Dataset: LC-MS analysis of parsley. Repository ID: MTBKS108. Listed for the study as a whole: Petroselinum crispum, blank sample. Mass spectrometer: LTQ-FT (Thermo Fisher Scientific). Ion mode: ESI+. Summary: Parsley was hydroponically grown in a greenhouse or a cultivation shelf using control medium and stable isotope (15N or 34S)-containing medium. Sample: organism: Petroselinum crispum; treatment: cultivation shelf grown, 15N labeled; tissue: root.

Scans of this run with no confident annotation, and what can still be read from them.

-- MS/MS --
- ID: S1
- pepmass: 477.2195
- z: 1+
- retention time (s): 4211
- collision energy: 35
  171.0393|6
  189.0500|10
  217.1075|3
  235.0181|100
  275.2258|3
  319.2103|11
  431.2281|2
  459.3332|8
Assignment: Small ions: 171.0393 C6H7N2O4+. Ranked ion formulas (unconfirmed): C22H34N2NaO8+ 0.10.

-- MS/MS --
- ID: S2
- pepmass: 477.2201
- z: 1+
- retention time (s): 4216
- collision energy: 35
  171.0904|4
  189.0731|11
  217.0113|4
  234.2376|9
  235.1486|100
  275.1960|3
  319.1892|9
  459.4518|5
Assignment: Ranked ion formulas (unconfirmed): C22H34N2NaO8+ 0.38.

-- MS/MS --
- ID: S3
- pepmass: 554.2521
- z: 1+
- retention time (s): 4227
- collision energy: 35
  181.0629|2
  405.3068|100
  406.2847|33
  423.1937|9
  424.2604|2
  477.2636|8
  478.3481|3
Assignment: Ranked ion formulas (unconfirmed): C26H45KNO7S+ 0.13.

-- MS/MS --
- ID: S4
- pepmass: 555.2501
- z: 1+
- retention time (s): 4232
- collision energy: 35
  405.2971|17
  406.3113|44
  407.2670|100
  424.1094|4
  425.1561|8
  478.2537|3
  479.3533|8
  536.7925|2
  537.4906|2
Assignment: Ranked ion formulas (unconfirmed): C22H45N4O6P2S+ 0.17.

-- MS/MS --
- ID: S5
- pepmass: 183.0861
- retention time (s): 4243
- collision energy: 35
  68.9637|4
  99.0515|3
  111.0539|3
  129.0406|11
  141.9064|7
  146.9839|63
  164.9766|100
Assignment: Ion formula probably C6H15O6+. This scan alone may not settle the call. Some main peaks are unassigned, so the spectrum may be mixed.

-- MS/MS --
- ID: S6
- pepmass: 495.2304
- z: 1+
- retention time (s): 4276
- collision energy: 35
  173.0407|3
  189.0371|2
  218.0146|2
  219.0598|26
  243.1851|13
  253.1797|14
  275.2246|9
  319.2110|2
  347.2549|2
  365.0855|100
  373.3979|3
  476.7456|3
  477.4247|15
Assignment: Ranked ion formulas (unconfirmed): C22H36N2NaO9+ 0.13.

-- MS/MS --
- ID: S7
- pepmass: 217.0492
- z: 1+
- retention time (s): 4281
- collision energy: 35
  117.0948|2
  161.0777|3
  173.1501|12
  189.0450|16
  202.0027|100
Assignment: Ion formula probably C12H9O4+. This scan alone may not settle the call. Some main peaks are unassigned, so the spectrum may be mixed.

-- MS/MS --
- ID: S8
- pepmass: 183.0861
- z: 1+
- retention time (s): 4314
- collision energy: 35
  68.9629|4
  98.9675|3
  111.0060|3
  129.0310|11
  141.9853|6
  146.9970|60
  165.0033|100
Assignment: Ion formula probably C6H15O6+. Some main peaks are unassigned, so the spectrum may be mixed.
